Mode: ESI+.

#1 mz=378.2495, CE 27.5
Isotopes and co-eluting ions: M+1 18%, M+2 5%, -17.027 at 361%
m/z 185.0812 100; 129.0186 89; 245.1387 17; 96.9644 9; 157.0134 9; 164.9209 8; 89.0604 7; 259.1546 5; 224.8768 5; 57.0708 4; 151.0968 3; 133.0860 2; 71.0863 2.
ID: Likely Tributyl citrate, CCCCOC(=O)CC(O)(CC(=O)OCCCC)C(=O)OCCCC (C18H32O7, [M+NH4]+). Likely class: Carboxylic acids and derivatives. (p = 0.72). RT 5.3 min.
Peak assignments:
  57.0708 = C4H9+ (piece *CCCC)
  89.0604 = C4H9O2+
  129.0186 = C5H5O4+
  157.0134 = C6H5O5+
  185.0812 = C9H13O4+
  245.1387 = C12H21O5+ (piece *C(O)(CC(=O)OCCCC)C(=O)OCCCC)
  259.1546 = C13H23O5+
Candidates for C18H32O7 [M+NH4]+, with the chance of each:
  Tributyl citrate, CCCCOC(=O)CC(O)(CC(=O)OCCCC)C(=O)OCCCC: 72%
  tris(2-methylpropyl) 2-hydroxypropane-1,2,3-tricarboxylate, CC(C)COC(=O)CC(O)(CC(=O)OCC(C)C)C(=O)OCC(C)C: 5%
  dibutyl 2-(1-butylperoxyethenyl)-2-hydroxybutanedioate, C=C(OOCCCC)C(O)(CC(=O)OCCCC)C(=O)OCCCC: 3%
  none of these: 20%

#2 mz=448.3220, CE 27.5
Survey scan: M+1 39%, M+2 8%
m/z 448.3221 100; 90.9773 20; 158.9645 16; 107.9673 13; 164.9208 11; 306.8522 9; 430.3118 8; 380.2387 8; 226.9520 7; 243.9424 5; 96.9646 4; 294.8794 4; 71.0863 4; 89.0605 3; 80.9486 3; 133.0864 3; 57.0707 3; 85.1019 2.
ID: Precursor loses H2O to 430.3118. Fragments with one fitting formula: 133.0864 C6H13O3+, 89.0605 C4H9O2+, 85.1019 C6H13+. Often a marker: 89.0605 (polyethylene glycol unit); isomers are possible. No confident formula. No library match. RT 5.3 min.

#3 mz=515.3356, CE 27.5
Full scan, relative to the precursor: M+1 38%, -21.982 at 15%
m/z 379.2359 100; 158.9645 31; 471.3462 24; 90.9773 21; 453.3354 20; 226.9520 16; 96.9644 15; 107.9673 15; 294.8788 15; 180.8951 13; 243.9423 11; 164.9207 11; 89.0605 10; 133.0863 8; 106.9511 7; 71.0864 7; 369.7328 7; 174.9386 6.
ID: Precursor loses CO2 to 471.3462. Fragments with one fitting formula: 133.0863 C6H13O3+, 89.0605 C4H9O2+. No confident formula. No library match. RT 5.4 min.

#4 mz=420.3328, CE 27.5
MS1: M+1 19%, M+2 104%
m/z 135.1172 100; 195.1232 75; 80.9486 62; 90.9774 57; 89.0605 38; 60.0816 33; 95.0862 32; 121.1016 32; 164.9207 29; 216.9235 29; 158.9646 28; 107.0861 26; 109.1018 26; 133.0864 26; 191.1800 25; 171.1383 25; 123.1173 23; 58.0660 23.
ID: Best ion formula, uncertain: C22H46NO6+. (p = 0.62). RT 5.4 min.
Peak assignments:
  95.0862 = C7H11+
  107.0861 = C8H11+
  109.1018 = C8H13+
  121.1016 = C9H13+
  123.1173 = C9H15+
  135.1172 = C10H15+
  171.1383 = C10H19O2+
  191.1800 = C14H23+
  195.1232 = C8H19O5+

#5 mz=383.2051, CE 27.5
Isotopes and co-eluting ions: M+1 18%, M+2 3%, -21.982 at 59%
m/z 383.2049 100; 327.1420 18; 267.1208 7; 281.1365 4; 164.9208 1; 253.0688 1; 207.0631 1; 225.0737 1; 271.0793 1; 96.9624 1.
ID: Likely Tributyl citrate, CCCCOC(=O)CC(O)(CC(=O)OCCCC)C(=O)OCCCC (C18H32O7, [M+Na]+). (p = 0.89). RT 5.4 min.
Peak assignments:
  207.0631 = C9H12NaO4+
  253.0688 = C10H14NaO6+
  267.1208 = C12H20NaO5+
  281.1365 = C13H22NaO5+
  327.1420 = C14H24NaO7+
  383.2049 = C18H32NaO7+ (precursor)
Candidates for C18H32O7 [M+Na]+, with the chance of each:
  Tributyl citrate, CCCCOC(=O)CC(O)(CC(=O)OCCCC)C(=O)OCCCC: 89%
  tris(2-methylpropyl) 2-hydroxypropane-1,2,3-tricarboxylate, CC(C)COC(=O)CC(O)(CC(=O)OCC(C)C)C(=O)OCC(C)C: 6%
  none of these: 5%

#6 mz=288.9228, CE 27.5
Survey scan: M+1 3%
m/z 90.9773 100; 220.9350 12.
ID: Reads as inorganic or metal-containing ion. A better scan would help confirm this. (p = 0.78). RT 5.4 min.

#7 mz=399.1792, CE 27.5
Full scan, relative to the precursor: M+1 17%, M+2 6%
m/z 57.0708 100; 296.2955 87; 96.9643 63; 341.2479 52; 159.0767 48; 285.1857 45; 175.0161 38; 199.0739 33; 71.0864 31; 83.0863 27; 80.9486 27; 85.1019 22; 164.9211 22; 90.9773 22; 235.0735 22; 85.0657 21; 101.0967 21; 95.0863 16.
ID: Likely Tributyl citrate, CCCCOC(=O)CC(O)(CC(=O)OCCCC)C(=O)OCCCC (C18H32O7, [M+K]+). Likely class: Carboxylic acids and derivatives. Another ion of the same compound would help confirm this. (p = 0.77). RT 5.4 min.
Peak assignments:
  57.0708 = C4H9+ (piece *CCCC)
  71.0864 = C5H11+
  83.0863 = C6H11+
  85.0657 = C5H9O+
  85.1019 = C6H13+
  95.0863 = C7H11+
  101.0967 = C6H13O+
  175.0161 = C8H8KO2+
  199.0739 = C8H16KO3+
  235.0735 = C11H16KO3+

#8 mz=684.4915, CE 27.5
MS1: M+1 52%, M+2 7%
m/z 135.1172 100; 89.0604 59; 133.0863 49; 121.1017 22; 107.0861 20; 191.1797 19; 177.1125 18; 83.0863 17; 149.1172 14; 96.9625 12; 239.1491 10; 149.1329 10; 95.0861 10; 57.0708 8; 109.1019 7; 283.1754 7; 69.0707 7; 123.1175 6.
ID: Best ion formula, uncertain: C34H70NO12+. (p = 0.70). RT 5.4 min.
Peak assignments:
  57.0708 = C4H9+
  69.0707 = C5H9+
  83.0863 = C6H11+
  89.0604 = C4H9O2+
  95.0861 = C7H11+
  107.0861 = C8H11+
  109.1019 = C8H13+
  121.1017 = C9H13+
  123.1175 = C9H15+
  133.0863 = C6H13O3+
  135.1172 = C10H15+
  149.1172 = C7H17O3+
  149.1329 = C11H17+
  177.1125 = C8H17O4+
  191.1797 = C14H23+
  239.1491 = C10H23O6+
  283.1754 = C12H27O7+
Candidates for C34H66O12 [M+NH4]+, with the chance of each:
  CC(C)CC(C)(C#CC(C)(CC(C)C)OCCOCCOCCOCCOCCO)OCCOCCOCCOCCOCCO: 35%
  none of these: 65%

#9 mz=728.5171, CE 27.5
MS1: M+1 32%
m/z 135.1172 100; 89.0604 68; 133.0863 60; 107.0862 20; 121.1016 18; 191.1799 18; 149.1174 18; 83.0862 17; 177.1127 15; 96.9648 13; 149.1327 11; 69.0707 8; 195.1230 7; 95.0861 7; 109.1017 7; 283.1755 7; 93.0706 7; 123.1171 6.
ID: Best ion formula, uncertain: C36H74NO13+. The call may need more than this one scan. (p = 0.81). RT 5.4 min.
Peak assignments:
  69.0707 = C5H9+
  83.0862 = C6H11+
  89.0604 = C4H9O2+
  93.0706 = C7H9+
  95.0861 = C7H11+
  107.0862 = C8H11+
  109.1017 = C8H13+
  121.1016 = C9H13+
  123.1171 = C9H15+
  133.0863 = C6H13O3+
  135.1172 = C10H15+
  149.1174 = C7H17O3+
  149.1327 = C11H17+
  177.1127 = C8H17O4+
  191.1799 = C14H23+
  195.1230 = C8H19O5+
  283.1755 = C12H27O7+
Candidates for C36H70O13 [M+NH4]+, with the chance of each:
  CCCCCCCCCC(=O)OCCOCCOCCOCCOCCOCCOCCOCCOCCOCCOC(=O)CCCCC: 12%
  CCCCC(CC)C(=O)OCCOCCOCCOCCOCCOCCOCCOCCOCCOCCOC(=O)C(CC)CCCC: 8%
  CCCCCCCC(=O)OCCOCCOCCOCCOCCOCCOCCOCCOCCOCCOC(=O)C(CC)CCCC: 4%
  none of these: 76%

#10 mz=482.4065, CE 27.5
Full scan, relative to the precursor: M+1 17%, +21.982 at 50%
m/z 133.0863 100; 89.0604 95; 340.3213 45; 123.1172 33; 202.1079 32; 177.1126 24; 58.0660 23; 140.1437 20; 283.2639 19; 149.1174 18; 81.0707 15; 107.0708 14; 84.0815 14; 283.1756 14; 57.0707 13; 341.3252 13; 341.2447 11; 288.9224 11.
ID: Composition C25H56NO7+; not identified further. A better scan would help confirm this. (p = 0.94). RT 5.4 min.
Peak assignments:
  57.0707 = C4H9+
  81.0707 = C6H9+
  107.0708 = C4H11O3+
  123.1172 = C9H15+
  149.1174 = C7H17O3+
  202.1079 = C9H16NO4+
  283.1756 = C12H27O7+

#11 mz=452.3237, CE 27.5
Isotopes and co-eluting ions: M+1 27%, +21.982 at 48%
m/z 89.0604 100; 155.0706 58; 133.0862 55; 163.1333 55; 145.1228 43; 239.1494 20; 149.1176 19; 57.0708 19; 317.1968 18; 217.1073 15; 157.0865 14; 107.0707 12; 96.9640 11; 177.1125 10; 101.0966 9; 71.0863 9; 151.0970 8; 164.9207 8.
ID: Likely Bis[2-(2-butoxyethoxy)ethyl] hexandioate, CCCCOCCOCCOC(=O)CCCCC(=O)OCCOCCOCCCC (C22H42O8, [M+NH4]+). (p = 0.72). RT 5.4 min.
Peak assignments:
  57.0708 = C4H9+ (piece *CCCC)
  71.0863 = C5H11+
  89.0604 = C4H9O2+
  101.0966 = C6H13O+ (piece *CCOCCCC)
  107.0707 = C4H11O3+
  133.0862 = C6H13O3+
  145.1228 = C8H17O2+ (piece *CCOCCOCCCC)
  149.1176 = C7H17O3+
  151.0970 = C6H15O4+
  155.0706 = C8H11O3+
  157.0865 = C8H13O3+
  163.1333 = C8H19O3+ (piece *OCCOCCOCCCC)
  177.1125 = C8H17O4+
  217.1073 = C10H17O5+
  239.1494 = C10H23O6+
Candidates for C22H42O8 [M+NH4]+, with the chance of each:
  Bis[2-(2-butoxyethoxy)ethyl] hexandioate, CCCCOCCOCCOC(=O)CCCCC(=O)OCCOCCOCCCC: 72%
  none of these: 28%

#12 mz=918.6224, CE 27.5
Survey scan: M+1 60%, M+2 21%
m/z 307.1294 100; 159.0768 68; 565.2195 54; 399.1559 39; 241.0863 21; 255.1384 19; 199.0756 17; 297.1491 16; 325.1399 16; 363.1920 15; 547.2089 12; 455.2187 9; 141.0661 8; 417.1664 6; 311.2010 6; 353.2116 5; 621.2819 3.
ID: Fragments with one fitting formula: 159.0768 C6H11N2O3+, 141.0661 C6H9N2O2+. No confident formula. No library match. RT 5.4 min.

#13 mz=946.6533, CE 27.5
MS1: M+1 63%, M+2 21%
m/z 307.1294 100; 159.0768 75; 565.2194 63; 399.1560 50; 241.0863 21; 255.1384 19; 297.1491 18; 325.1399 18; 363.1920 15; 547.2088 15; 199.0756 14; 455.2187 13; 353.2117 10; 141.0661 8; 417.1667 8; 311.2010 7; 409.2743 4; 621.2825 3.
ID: Fragments with one fitting formula: 159.0768 C6H11N2O3+, 141.0661 C6H9N2O2+. No confident formula. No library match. RT 5.5 min.

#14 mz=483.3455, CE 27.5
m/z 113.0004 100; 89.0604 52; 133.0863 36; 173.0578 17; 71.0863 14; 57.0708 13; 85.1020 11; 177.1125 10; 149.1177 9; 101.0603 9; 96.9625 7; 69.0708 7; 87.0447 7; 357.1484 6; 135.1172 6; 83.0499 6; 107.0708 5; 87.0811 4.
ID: Best ion formula, uncertain: C29H48NaO4+. The call may need more than this one scan. (p = 0.73) The spectrum may be mixed. RT 5.5 min.
Peak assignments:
  57.0708 = C4H9+
  69.0708 = C5H9+
  71.0863 = C5H11+
  83.0499 = C5H7O+
  85.1020 = C6H13+
  87.0447 = C4H7O2+
  87.0811 = C5H11O+
  101.0603 = C5H9O2+
  107.0708 = C4H11O3+
  135.1172 = C10H15+
  149.1177 = C7H17O3+
  173.0578 = C9H10NaO2+

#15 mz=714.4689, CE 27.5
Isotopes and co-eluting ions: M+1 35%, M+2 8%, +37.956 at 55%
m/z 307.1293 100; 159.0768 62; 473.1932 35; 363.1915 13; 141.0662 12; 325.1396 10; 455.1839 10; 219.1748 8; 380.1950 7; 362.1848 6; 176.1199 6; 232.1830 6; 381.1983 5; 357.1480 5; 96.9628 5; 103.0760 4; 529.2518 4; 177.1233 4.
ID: Likely Antioxidant 697, CC(C)(C)c1cc(CCC(=O)OCCNC(=O)C(=O)NCCOC(=O)CCc2cc(C(C)(C)C)c(O)c(C(C)(C)C)c2)cc(C(C)(C)C)c1O (C40H60N2O8, [M+NH4]+). Likely class: Carboxylic acids and derivatives. (p = 0.82). RT 5.5 min.
Peak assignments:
  103.0760 = C5H11O2+
  141.0662 = C6H9N2O2+
  159.0768 = C6H11N2O3+
  219.1748 = C15H23O+ (piece *Cc1cc(C(C)(C)C)c(O)c(C(C)(C)C)c1)
  307.1293 = C15H19N2O5+
  325.1396 = C15H21N2O6+
  363.1915 = C19H27N2O5+
  381.1983 = C26H25N2O+
  473.1932 = C24H29N2O8+
Candidates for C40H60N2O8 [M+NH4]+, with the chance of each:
  Antioxidant 697, CC(C)(C)c1cc(CCC(=O)OCCNC(=O)C(=O)NCCOC(=O)CCc2cc(C(C)(C)C)c(O)c(C(C)(C)C)c2)cc(C(C)(C)C)c1O: 82%
  none of these: 18%

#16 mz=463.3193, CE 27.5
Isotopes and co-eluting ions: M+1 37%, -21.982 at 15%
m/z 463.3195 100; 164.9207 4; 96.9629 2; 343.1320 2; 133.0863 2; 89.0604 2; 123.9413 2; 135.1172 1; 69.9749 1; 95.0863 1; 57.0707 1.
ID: Fragments with one fitting formula: 135.1172 C10H15+, 133.0863 C6H13O3+, 95.0863 C7H11+, 89.0604 C4H9O2+. Often a marker: 133.0863 (polyethylene glycol unit), 89.0604 (polyethylene glycol unit); isomers are possible. No confident formula. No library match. RT 5.5 min.

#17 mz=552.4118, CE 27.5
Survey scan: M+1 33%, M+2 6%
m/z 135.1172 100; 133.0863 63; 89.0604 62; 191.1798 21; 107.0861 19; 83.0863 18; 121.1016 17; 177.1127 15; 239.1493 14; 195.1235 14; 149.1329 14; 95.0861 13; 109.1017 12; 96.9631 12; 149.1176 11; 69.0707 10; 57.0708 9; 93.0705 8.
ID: Best ion formula, uncertain: C28H58NO9+. (p = 0.64). RT 5.5 min.
Peak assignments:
  57.0708 = C4H9+
  69.0707 = C5H9+
  83.0863 = C6H11+
  89.0604 = C4H9O2+
  93.0705 = C7H9+
  95.0861 = C7H11+
  107.0861 = C8H11+
  109.1017 = C8H13+
  121.1016 = C9H13+
  133.0863 = C6H13O3+
  135.1172 = C10H15+
  149.1176 = C7H17O3+
  149.1329 = C11H17+
  177.1127 = C8H17O4+
  191.1798 = C14H23+
  195.1235 = C8H19O5+
  239.1493 = C10H23O6+

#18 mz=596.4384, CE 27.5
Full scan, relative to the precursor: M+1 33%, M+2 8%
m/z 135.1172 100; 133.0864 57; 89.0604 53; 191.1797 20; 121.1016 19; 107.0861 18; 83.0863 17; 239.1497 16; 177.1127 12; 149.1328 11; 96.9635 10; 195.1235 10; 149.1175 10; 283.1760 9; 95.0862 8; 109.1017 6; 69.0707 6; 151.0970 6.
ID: Best ion formula, uncertain: C30H62NO10+. (p = 0.52). RT 5.5 min.
Peak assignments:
  69.0707 = C5H9+
  83.0863 = C6H11+
  89.0604 = C4H9O2+
  95.0862 = C7H11+
  107.0861 = C8H11+
  109.1017 = C8H13+
  121.1016 = C9H13+
  133.0864 = C6H13O3+
  135.1172 = C10H15+
  149.1175 = C7H17O3+
  149.1328 = C11H17+
  151.0970 = C6H15O4+
  177.1127 = C8H17O4+
  191.1797 = C14H23+
  195.1235 = C8H19O5+
  239.1497 = C10H23O6+
  283.1760 = C12H27O7+

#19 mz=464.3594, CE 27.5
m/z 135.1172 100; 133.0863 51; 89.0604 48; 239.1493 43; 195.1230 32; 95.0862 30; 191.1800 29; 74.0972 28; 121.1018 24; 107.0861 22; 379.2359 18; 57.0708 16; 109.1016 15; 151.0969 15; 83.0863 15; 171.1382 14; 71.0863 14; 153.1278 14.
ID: Best ion formula, uncertain: C24H50NO7+. The call may need more than this one scan. (p = 0.81) The spectrum may be mixed. RT 5.5 min.
Peak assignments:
  57.0708 = C4H9+
  71.0863 = C5H11+
  83.0863 = C6H11+
  95.0862 = C7H11+
  107.0861 = C8H11+
  109.1016 = C8H13+
  121.1018 = C9H13+
  135.1172 = C10H15+
  151.0969 = C6H15O4+
  153.1278 = C10H17O+
  171.1382 = C10H19O2+
  191.1800 = C14H23+
  195.1230 = C8H19O5+
  239.1493 = C10H23O6+

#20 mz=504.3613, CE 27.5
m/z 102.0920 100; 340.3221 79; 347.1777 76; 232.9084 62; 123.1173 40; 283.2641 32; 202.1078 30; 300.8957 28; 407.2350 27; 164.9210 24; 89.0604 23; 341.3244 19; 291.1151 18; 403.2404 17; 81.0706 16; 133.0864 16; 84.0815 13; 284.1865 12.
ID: Fragments with one fitting formula: 133.0864 C6H13O3+, 123.1173 C9H15+, 102.0920 C5H12NO+, 89.0604 C4H9O2+, 84.0815 C5H10N+, 81.0706 C6H9+. Often a marker: 133.0864 (polyethylene glycol unit), 89.0604 (polyethylene glycol unit); isomers are possible. No confident formula. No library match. The spectrum may be mixed. RT 5.5 min.

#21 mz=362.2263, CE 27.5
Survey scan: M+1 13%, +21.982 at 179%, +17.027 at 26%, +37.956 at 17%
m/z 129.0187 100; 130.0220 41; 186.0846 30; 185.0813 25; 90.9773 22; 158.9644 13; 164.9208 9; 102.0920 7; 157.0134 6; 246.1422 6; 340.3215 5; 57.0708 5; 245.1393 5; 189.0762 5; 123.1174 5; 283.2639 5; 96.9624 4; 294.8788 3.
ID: Likely Tributyl citrate, CCCCOC(=O)CC(O)(CC(=O)OCCCC)C(=O)OCCCC (C18H32O7, [M+H]+). Likely class: Carboxylic acids and derivatives. What was isolated is the M+1 isotope of that ion. (p = 0.77). RT 5.5 min.

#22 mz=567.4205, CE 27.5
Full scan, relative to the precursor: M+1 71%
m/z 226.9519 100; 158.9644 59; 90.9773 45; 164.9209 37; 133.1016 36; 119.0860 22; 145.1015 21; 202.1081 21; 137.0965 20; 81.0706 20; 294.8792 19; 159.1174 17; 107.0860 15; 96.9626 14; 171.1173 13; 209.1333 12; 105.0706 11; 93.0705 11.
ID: Best ion formula, uncertain: C40H55O2+. The call may need more than this one scan. Much of the strong signal is not assigned to this ion. RT 5.6 min.

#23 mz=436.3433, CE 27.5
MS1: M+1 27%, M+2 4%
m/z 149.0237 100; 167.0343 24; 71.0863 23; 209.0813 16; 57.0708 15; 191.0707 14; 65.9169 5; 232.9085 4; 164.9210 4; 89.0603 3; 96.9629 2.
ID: Tentatively Diisononyl phthalate, CC(C)CCCCCCOC(=O)c1ccccc1C(=O)OCCCCCCC(C)C or a related isomer (C26H42O4, [M+NH4]+). Likely class: Benzene and substituted derivatives. (p = 0.68). RT 5.6 min.
Peak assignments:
  57.0708 = C4H9+
  71.0863 = C5H11+
  149.0237 = C8H5O3+
  167.0343 = C8H7O4+
  191.0707 = C11H11O3+
  209.0813 = C11H13O4+
Candidates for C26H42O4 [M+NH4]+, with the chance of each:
  Diisononyl phthalate, CC(C)CCCCCCOC(=O)c1ccccc1C(=O)OCCCCCCC(C)C: 27%
  3-O-pentadecyl 1-O-propyl benzene-1,3-dicarboxylate, CCCCCCCCCCCCCCCOC(=O)c1cccc(C(=O)OCCC)c1: 3%
  Dinonyl phthalate, CCCCCCCCCOC(=O)c1ccccc1C(=O)OCCCCCCCCC: 3%
  Octyl decyl phthalate, CCCCCCCCCCOC(=O)c1ccccc1C(=O)OCCCCCCCC: 3%
  none of these: 64%

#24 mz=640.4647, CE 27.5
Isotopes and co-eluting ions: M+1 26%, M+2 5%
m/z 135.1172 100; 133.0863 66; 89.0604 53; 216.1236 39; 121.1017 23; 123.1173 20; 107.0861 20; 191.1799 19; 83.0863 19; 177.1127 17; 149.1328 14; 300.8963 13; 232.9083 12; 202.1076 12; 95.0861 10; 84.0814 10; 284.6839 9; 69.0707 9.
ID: Best ion formula, uncertain: C32H66NO11+. The call may need more than this one scan. (p = 0.79). RT 5.6 min.
Peak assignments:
  69.0707 = C5H9+
  83.0863 = C6H11+
  89.0604 = C4H9O2+
  95.0861 = C7H11+
  107.0861 = C8H11+
  121.1017 = C9H13+
  123.1173 = C9H15+
  133.0863 = C6H13O3+
  135.1172 = C10H15+
  149.1328 = C11H17+
  177.1127 = C8H17O4+
  191.1799 = C14H23+
  202.1076 = C9H16NO4+
  216.1236 = C10H18NO4+

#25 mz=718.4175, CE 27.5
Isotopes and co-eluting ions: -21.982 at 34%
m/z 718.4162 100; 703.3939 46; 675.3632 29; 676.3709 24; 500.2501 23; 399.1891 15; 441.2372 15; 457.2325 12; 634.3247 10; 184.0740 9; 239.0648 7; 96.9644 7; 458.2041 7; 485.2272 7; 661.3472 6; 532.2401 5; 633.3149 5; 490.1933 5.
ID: Precursor loses C3H6 to 676.3709. No confident formula. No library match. RT 5.6 min.

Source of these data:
Organism: Homo sapiens
Acquired on: Thermo Q Exactive Orbitrap
Study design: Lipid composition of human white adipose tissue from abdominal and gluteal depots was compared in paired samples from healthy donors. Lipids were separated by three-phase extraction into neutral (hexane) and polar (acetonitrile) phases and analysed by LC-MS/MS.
Extract: acetonitrile phase (polar lipids)
Material: adipose tissue
Clinical group: healthy
Sample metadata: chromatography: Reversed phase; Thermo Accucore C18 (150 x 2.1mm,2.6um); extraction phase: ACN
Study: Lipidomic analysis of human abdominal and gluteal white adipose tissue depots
